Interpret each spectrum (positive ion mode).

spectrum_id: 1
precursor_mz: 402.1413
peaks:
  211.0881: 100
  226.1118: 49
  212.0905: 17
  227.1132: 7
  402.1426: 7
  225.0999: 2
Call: Precursor loses C6H8O6 to 226.1118. It comes off at 82 s.

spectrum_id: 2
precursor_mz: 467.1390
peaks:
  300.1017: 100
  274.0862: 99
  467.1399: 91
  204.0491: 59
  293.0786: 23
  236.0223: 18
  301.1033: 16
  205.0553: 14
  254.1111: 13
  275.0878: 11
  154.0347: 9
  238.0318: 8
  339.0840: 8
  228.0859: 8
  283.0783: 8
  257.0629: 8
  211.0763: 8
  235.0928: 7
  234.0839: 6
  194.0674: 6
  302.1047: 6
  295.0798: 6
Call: Formula candidates: C23H23N4O5S+ (97% of fragment height); C19H23N4O10+ (95% of fragment height). If right, neutral C23H22N4O5S, [M+H]+. Assuming C23H23N4O5S+: main product ions: 295.0798 C18H15O2S+, 235.0928 C12H15N2OS+, 204.0491 C11H10NOS+. It comes off at 144 s.

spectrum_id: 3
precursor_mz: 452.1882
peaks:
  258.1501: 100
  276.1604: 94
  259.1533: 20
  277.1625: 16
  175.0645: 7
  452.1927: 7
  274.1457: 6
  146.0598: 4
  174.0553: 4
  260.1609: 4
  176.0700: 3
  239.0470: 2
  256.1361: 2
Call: Formula candidates: C17H30N3O11+ (97% of fragment height). It comes off at 146 s.

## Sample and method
The study covers: Streptomyces cattleya RLe1, Streptomyces mobaraensis RLe3, Streptomyces albospinus RLe7, Streptomyces sp. RLe9
Mass spectrometer: micrOTOF-Q II
Preparation in this study: Cultures extracted with MeOH/ACN; LC-MS/MS on micrOTOF-Q II.
Material: culture extract
Treatment: co-culture with Pseudomonas aeruginosa PAO1
Extract: MeOH/ACN
Title: Endophytic actinobacteria L ericoides interacting with Pathogens Bs3610 and PAO1
MassIVE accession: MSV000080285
